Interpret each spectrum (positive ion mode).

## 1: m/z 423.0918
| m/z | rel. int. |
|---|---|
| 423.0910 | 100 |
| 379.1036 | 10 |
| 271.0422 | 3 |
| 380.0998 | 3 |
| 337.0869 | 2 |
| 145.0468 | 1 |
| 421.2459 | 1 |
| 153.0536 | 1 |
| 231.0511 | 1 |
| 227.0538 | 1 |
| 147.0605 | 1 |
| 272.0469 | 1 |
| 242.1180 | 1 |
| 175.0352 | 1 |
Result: Best ion formula, uncertain: C17H20NaO11+. A better scan would help confirm this. Observed at 147 s.

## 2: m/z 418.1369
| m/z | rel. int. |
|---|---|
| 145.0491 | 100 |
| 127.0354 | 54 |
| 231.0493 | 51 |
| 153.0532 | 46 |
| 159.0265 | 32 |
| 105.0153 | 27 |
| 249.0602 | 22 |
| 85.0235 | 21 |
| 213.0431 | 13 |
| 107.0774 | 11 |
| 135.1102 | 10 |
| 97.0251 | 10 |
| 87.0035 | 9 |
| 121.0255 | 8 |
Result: Best ion formula, uncertain: C17H24NO11+. A better scan would help confirm this. Estimated probability 0.82. Observed at 147 s.
Peak formulas, by exact mass: 145.0491 = C6H9O4+; 153.0532 = C8H9O3+; 231.0493 = C9H11O7+; 249.0602 = C9H13O8+

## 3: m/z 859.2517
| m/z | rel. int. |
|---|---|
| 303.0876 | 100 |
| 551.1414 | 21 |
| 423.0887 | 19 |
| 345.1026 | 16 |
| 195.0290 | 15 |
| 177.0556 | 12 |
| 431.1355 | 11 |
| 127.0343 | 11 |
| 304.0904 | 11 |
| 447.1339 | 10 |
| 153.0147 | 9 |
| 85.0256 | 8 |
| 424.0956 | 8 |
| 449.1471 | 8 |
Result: Likely formula C37H46O23 ([M+H]+, ion C37H47O23+). Likely class: Flavonoids. Estimated probability 0.87. Observed at 148 s.
Peak formulas, by exact mass: 177.0556 = C10H9O3+; 195.0290 = C9H7O5+; 303.0876 = C16H15O6+; 345.1026 = C11H21O12+; 449.1471 = C15H29O15+

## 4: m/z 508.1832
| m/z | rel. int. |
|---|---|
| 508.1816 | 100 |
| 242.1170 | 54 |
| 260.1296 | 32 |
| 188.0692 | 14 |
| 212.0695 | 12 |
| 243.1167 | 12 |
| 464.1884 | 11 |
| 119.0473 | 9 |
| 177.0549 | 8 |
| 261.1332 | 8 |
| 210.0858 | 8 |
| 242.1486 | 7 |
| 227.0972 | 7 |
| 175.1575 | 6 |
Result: Likely formula C24H29NO11 ([M+H]+, ion C24H30NO11+). A better scan would help confirm this. Estimated probability 0.86. Observed at 148 s.
Peak formulas, by exact mass: 119.0473 = C8H7O+; 177.0549 = C10H9O3+; 188.0692 = C11H10NO2+; 212.0695 = C13H10NO2+; 242.1170 = C15H16NO2+; 243.1167 = C19H15+; 260.1296 = C15H18NO3+; 464.1884 = C23H30NO9+ (CO2 lost); 508.1816 = C24H30NO11+ precursor

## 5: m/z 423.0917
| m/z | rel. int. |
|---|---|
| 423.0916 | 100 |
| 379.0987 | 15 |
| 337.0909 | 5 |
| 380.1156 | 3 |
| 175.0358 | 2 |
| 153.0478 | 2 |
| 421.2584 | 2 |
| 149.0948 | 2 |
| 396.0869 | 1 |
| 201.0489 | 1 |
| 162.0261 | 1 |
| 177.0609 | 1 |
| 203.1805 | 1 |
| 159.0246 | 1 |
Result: Best ion formula, uncertain: C17H20NaO11+. A better scan would help confirm this. Estimated probability 0.78. Observed at 148 s.
Peak formulas, by exact mass: 149.0948 = C10H13O+; 159.0246 = C4H8NaO5+; 175.0358 = C8H8NaO3+; 379.0987 = C16H20NaO9+ (CO2 lost); 423.0916 = C17H20NaO11+ precursor

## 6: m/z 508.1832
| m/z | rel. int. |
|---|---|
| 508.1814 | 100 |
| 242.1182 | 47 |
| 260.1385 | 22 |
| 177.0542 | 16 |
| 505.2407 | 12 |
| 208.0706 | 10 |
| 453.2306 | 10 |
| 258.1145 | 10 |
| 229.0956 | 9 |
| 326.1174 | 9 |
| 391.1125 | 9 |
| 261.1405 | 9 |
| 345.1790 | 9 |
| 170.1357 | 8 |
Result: Likely formula C24H29NO11 ([M+H]+, ion C24H30NO11+). A better scan would help confirm this. Estimated probability 0.85. Observed at 149 s.
Peak formulas, by exact mass: 177.0542 = C10H9O3+; 242.1182 = C15H16NO2+; 326.1174 = C22H16NO2+; 391.1125 = C23H19O6+; 508.1814 = C24H30NO11+ precursor

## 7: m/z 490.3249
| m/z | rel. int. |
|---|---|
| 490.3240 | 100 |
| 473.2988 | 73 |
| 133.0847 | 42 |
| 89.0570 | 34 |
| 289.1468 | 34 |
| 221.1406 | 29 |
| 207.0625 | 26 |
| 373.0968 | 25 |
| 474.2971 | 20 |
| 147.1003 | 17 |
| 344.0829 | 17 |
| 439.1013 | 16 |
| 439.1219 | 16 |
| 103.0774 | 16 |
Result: Composition C21H48NO11+; not identified further. A better scan would help confirm this. Observed at 150 s.

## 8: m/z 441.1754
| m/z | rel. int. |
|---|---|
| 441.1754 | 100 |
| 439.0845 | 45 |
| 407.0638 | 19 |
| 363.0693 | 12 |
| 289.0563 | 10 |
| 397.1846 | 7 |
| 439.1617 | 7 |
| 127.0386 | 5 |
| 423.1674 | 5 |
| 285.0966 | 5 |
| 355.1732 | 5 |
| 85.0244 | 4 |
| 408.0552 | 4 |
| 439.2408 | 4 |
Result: Best ion formula, uncertain: C19H30NaO10+. A better scan would help confirm this. Observed at 150 s.

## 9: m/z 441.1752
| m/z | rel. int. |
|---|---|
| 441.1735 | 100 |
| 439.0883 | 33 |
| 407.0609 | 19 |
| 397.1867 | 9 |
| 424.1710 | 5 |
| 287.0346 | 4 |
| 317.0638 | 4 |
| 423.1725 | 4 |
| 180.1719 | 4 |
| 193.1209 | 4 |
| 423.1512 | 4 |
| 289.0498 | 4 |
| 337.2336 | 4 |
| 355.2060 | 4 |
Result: Best ion formula, uncertain: C19H30NaO10+. A better scan would help confirm this. Observed at 151 s.

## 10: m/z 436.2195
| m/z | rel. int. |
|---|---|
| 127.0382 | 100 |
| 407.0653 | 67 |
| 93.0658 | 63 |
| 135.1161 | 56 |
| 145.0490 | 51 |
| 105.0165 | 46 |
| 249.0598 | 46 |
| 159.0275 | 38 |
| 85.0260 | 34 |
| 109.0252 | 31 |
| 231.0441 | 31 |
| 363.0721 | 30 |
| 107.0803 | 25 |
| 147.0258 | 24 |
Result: Composition C19H34NO10+; not identified further. A better scan would help confirm this. Some main peaks are unassigned, so the spectrum may be mixed. Observed at 151 s.

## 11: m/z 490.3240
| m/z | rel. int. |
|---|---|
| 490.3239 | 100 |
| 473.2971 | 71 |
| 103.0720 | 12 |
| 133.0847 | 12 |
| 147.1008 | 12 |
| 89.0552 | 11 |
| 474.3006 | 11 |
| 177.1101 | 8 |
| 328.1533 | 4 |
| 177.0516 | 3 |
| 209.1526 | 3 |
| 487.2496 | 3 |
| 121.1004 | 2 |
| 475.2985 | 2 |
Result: Tentatively COCCOCCOCCOCCOCCOCCOCCOCCOCCOCCO (C21H44O11, [M+NH4]+). Estimated probability 0.63. Observed at 152 s.
Structure candidates for C21H44O11 [M+NH4]+, most likely first: COCCOCCOCCOCCOCCOCCOCCOCCOCCOCCO (0.63); none of these (0.37)
Peak formulas, by exact mass: 133.0847 = C6H13O3+; 147.1008 = C7H15O3+; 177.1101 = C8H17O4+; 209.1526 = C13H21O2+; 473.2971 = C21H45O11+ (NH3 lost); 490.3239 = C21H48NO11+ precursor

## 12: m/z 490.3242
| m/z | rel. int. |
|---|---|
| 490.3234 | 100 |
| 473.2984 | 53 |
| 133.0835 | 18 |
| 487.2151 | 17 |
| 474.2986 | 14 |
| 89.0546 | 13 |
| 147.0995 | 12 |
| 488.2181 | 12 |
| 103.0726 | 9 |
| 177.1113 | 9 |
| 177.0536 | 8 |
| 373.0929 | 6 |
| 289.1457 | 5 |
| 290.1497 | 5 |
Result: Best ion formula, uncertain: C21H48NO11+. A better scan would help confirm this. Observed at 153 s.

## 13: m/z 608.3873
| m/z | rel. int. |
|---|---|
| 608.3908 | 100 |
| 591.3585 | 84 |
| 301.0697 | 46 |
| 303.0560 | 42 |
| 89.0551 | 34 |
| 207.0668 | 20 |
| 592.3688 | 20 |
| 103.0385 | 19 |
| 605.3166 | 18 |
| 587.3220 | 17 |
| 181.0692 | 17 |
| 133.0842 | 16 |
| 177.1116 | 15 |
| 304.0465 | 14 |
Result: Tentative formulas, best first: C32H54N3O8+, score 0.15; C30H59NO9P+, score 0.09. Precursor loses NH3 to 591.3585. Small ions: 103.0385 C4H7O3+. Observed at 153 s.

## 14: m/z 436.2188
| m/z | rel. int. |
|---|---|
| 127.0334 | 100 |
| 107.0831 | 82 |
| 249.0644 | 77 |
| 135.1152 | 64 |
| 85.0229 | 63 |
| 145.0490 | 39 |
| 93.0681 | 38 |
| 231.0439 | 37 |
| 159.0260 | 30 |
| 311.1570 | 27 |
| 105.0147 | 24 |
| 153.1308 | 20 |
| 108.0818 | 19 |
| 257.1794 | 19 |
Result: Best ion formula, uncertain: C19H34NO10+. Some main peaks are unassigned, so the spectrum may be mixed. Observed at 153 s.

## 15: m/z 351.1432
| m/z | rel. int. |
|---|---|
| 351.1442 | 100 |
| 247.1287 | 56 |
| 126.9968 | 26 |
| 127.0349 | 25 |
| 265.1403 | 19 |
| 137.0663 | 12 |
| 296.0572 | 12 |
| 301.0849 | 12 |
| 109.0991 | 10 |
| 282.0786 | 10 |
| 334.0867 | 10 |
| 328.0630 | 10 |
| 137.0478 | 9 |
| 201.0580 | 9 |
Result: Precursor loses C3H2O3 to 265.1403. Observed at 153 s.

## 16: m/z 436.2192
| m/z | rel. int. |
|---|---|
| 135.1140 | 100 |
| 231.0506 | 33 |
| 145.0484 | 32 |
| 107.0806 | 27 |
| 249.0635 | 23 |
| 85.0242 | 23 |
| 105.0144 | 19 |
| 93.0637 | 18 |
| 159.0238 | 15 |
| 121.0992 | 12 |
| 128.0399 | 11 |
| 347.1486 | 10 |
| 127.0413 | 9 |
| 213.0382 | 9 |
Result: Composition C19H34NO10+; not identified further. A better scan would help confirm this. Some main peaks are unassigned, so the spectrum may be mixed. Observed at 154 s.

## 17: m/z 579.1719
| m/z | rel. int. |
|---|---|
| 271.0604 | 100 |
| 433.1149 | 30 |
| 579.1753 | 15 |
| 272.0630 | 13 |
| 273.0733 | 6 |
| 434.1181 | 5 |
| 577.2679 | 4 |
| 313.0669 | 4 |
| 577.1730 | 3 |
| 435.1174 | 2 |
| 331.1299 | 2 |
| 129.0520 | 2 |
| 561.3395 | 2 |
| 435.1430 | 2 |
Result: [M+H]+ of C27H30O14; a weak lead is Isorhoifolin, CC1OC(OCC2OC(Oc3cc(O)c4c(=O)cc(-c5ccc(O)cc5)oc4c3)C(O)C(O)C2O)C(O)C(O)C1O or something close to it. Estimated probability 0.67. Observed at 154 s.
Structure candidates for C27H30O14 [M+H]+, most likely first: Isorhoifolin, CC1OC(OCC2OC(Oc3cc(O)c4c(=O)cc(-c5ccc(O)cc5)oc4c3)C(O)C(O)C2O)C(O)C(O)C1O (0.67); none of these (0.33)
Peak formulas, by exact mass: 271.0604 = C15H11O5+; 273.0733 = C15H13O5+; 433.1149 = C21H21O10+; 579.1753 = C27H31O14+ precursor

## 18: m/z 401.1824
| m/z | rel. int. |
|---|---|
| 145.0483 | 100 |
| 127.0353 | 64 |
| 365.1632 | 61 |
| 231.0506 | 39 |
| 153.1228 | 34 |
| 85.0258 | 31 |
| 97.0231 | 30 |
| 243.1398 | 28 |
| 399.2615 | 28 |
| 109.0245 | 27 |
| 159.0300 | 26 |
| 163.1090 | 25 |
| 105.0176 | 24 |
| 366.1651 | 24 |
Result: Composition C19H29O9+; not identified further. A better scan would help confirm this. Some main peaks are unassigned, so the spectrum may be mixed. Observed at 154 s.

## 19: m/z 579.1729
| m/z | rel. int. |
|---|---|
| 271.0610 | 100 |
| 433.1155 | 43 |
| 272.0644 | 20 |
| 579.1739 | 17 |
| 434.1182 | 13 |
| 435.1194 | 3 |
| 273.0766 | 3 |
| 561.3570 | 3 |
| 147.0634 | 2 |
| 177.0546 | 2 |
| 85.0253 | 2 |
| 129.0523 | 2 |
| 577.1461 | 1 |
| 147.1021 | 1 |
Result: [M+H]+ of C27H30O14; a weak lead is Isorhoifolin, CC1OC(OCC2OC(Oc3cc(O)c4c(=O)cc(-c5ccc(O)cc5)oc4c3)C(O)C(O)C2O)C(O)C(O)C1O or something close to it. Estimated probability 0.68. Observed at 155 s.
Structure candidates for C27H30O14 [M+H]+, most likely first: Isorhoifolin, CC1OC(OCC2OC(Oc3cc(O)c4c(=O)cc(-c5ccc(O)cc5)oc4c3)C(O)C(O)C2O)C(O)C(O)C1O (0.68); none of these (0.32)
Peak formulas, by exact mass: 271.0610 = C15H11O5+; 433.1155 = C21H21O10+; 579.1739 = C27H31O14+ precursor

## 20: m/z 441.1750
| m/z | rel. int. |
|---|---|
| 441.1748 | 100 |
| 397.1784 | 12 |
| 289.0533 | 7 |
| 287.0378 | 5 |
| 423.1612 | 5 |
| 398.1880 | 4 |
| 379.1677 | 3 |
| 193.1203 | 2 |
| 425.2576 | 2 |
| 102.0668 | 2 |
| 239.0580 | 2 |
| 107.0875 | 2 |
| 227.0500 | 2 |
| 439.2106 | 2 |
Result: Best ion formula, uncertain: C19H30NaO10+. A better scan would help confirm this. Estimated probability 0.81. Observed at 155 s.
Peak formulas, by exact mass: 379.1677 = C18H28NaO7+ (CH2O3 lost); 397.1784 = C18H30NaO8+ (CO2 lost); 423.1612 = C19H28NaO9+ (H2O lost); 441.1748 = C19H30NaO10+ precursor

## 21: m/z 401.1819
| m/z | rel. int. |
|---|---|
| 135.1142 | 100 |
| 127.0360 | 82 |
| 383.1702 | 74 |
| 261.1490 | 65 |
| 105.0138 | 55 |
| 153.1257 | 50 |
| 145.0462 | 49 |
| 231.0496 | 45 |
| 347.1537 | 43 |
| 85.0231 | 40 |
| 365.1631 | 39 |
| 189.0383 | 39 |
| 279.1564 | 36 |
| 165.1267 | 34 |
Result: Composition C19H29O9+; not identified further. A better scan would help confirm this. Some main peaks are unassigned, so the spectrum may be mixed. Observed at 155 s.

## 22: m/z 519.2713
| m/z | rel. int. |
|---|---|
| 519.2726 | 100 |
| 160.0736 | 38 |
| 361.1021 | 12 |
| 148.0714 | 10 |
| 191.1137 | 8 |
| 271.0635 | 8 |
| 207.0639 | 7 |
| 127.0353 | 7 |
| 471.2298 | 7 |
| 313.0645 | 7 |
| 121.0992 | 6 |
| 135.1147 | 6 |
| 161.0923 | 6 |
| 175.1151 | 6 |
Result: Likely formula C27H38N2O8 ([M+H]+, ion C27H39N2O8+). A better scan would help confirm this. Estimated probability 0.72. Observed at 155 s.
Peak formulas, by exact mass: 121.0992 = C9H13+; 135.1147 = C10H15+; 160.0736 = C10H10NO+; 161.0923 = C6H13N2O3+; 207.0639 = C11H11O4+; 313.0645 = C12H13N2O8+; 361.1021 = C17H17N2O7+; 519.2726 = C27H39N2O8+ precursor

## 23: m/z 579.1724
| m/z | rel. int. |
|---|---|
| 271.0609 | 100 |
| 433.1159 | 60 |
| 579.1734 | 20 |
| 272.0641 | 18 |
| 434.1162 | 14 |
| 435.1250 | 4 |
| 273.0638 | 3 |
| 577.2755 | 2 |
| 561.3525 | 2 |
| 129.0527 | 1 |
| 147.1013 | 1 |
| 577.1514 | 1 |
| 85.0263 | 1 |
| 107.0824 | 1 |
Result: [M+H]+ of C27H30O14; a weak lead is Isorhoifolin, CC1OC(OCC2OC(Oc3cc(O)c4c(=O)cc(-c5ccc(O)cc5)oc4c3)C(O)C(O)C2O)C(O)C(O)C1O or something close to it. Estimated probability 0.68. Observed at 156 s.
Structure candidates for C27H30O14 [M+H]+, most likely first: Isorhoifolin, CC1OC(OCC2OC(Oc3cc(O)c4c(=O)cc(-c5ccc(O)cc5)oc4c3)C(O)C(O)C2O)C(O)C(O)C1O (0.68); none of these (0.32)
Peak formulas, by exact mass: 271.0609 = C15H11O5+; 579.1734 = C27H31O14+ precursor

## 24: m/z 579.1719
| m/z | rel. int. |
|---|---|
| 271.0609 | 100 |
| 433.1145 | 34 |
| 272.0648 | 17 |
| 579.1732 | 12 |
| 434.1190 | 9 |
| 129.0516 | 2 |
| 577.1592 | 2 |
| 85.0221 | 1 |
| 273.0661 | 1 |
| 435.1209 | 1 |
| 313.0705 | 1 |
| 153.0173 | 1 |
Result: [M+H]+ of C27H30O14; a weak lead is Isorhoifolin, CC1OC(OCC2OC(Oc3cc(O)c4c(=O)cc(-c5ccc(O)cc5)oc4c3)C(O)C(O)C2O)C(O)C(O)C1O or something close to it. Estimated probability 0.68. Observed at 157 s.
Structure candidates for C27H30O14 [M+H]+, most likely first: Isorhoifolin, CC1OC(OCC2OC(Oc3cc(O)c4c(=O)cc(-c5ccc(O)cc5)oc4c3)C(O)C(O)C2O)C(O)C(O)C1O (0.68); none of these (0.32)
Peak formulas, by exact mass: 271.0609 = C15H11O5+; 433.1145 = C21H21O10+; 579.1732 = C27H31O14+ precursor

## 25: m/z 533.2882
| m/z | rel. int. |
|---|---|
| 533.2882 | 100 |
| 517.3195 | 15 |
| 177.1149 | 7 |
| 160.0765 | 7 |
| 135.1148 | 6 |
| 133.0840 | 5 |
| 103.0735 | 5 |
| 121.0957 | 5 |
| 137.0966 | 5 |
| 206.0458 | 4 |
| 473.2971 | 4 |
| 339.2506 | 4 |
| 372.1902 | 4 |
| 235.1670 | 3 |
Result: Small ions: 137.0966 C9H13O+, 121.0957 C4H13N2O2+. Observed at 159 s.

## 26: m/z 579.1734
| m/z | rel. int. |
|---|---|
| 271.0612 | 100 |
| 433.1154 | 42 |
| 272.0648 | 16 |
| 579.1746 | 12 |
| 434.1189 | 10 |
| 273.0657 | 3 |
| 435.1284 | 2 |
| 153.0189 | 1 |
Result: [M+H]+ of C27H30O14; a weak lead is Isorhoifolin, CC1OC(OCC2OC(Oc3cc(O)c4c(=O)cc(-c5ccc(O)cc5)oc4c3)C(O)C(O)C2O)C(O)C(O)C1O or something close to it. Estimated probability 0.68. Observed at 160 s.
Structure candidates for C27H30O14 [M+H]+, most likely first: Isorhoifolin, CC1OC(OCC2OC(Oc3cc(O)c4c(=O)cc(-c5ccc(O)cc5)oc4c3)C(O)C(O)C2O)C(O)C(O)C1O (0.68); none of these (0.32)
Peak formulas, by exact mass: 271.0612 = C15H11O5+; 433.1154 = C21H21O10+; 579.1746 = C27H31O14+ precursor

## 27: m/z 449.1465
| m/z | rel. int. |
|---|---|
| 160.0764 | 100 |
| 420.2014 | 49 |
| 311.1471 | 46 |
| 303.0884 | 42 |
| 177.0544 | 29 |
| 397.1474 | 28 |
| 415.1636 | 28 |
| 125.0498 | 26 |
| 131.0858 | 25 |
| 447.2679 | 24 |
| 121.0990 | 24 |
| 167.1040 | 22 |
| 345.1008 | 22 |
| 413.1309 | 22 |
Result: Best ion formula, uncertain: C22H25O10+. A better scan would help confirm this. Some main peaks are unassigned, so the spectrum may be mixed. Observed at 160 s.

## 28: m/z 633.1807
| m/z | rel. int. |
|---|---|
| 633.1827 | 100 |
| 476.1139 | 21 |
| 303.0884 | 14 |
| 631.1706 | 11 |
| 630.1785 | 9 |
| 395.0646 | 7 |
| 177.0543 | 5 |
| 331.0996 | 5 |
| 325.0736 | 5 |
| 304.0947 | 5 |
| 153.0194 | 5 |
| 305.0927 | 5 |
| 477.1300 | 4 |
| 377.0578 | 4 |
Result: Best ion formula, uncertain: C28H34NaO15+. Estimated probability 0.68. Observed at 160 s.
Peak formulas, by exact mass: 177.0543 = C10H9O3+; 303.0884 = C9H19O11+; 377.0578 = C10H17O15+; 633.1827 = C28H34NaO15+ precursor

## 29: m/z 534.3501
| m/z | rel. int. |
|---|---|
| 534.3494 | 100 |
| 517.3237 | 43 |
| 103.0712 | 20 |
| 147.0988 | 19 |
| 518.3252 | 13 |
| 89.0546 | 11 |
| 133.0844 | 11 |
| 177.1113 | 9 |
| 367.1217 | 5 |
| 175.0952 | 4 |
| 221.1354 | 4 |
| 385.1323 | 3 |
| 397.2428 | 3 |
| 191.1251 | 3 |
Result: Best ion formula, uncertain: C23H52NO12+. A better scan would help confirm this. Observed at 160 s.

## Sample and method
Sample origin: Citrus sinensis
Instrument: maXis 4G
Material: leaf
Extract: ethanol (100%)
Study: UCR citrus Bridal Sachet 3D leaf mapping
